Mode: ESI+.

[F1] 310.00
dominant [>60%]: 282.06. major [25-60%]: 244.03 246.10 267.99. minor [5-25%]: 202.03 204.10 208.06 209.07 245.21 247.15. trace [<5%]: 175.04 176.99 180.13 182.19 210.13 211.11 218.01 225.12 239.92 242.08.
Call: Likely inorganic or metal-containing ion. This scan alone may not settle the call. Retention time: 0.8 min. CE 35.

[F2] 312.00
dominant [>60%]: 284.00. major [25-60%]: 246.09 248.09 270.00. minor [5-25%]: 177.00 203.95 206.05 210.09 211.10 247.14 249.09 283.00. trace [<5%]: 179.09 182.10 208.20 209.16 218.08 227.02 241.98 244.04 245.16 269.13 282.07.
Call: Likely inorganic or metal-containing ion. This scan alone may not settle the call. Retention time: 0.8 min. CE 35.

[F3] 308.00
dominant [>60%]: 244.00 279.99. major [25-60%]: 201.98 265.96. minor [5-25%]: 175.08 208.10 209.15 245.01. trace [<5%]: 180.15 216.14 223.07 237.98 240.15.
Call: Likely inorganic or metal-containing ion. This scan alone may not settle the call. Retention time: 0.7 min. CE 35.

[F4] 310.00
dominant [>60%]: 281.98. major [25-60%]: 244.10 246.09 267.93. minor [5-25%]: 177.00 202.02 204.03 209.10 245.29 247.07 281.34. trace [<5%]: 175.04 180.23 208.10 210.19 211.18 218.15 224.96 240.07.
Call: Likely inorganic or metal-containing ion. This scan alone may not settle the call. Retention time: 0.8 min. CE 35.

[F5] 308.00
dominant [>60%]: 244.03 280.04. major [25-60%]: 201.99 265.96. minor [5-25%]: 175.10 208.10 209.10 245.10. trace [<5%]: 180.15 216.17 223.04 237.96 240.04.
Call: Likely inorganic or metal-containing ion. This scan alone may not settle the call. Retention time: 0.8 min. CE 35.

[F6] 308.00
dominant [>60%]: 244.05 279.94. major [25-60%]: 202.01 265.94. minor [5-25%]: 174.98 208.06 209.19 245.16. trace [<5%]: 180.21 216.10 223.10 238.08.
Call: Likely inorganic or metal-containing ion. This scan alone may not settle the call. Retention time: 0.8 min. CE 35.

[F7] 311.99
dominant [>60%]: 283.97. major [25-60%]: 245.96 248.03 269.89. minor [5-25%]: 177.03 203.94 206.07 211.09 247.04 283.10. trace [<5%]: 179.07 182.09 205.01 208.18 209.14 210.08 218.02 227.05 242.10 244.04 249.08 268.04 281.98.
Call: Likely inorganic or metal-containing ion. This scan alone may not settle the call. Retention time: 0.8 min. CE 35.

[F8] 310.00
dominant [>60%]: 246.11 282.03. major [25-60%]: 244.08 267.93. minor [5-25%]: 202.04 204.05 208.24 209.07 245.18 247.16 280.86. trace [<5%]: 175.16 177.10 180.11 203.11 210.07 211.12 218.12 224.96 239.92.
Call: Likely inorganic or metal-containing ion. This scan alone may not settle the call. Retention time: 0.8 min. CE 35.

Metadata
Study organism: Brassica oleracea var. capitata
Instrument: LTQ-FT (Thermo Fisher Scientific)
Sample: tissue: leaf; cultivar: Kinkei201gou; organism: Brassica oleracea var. capitata
Dataset: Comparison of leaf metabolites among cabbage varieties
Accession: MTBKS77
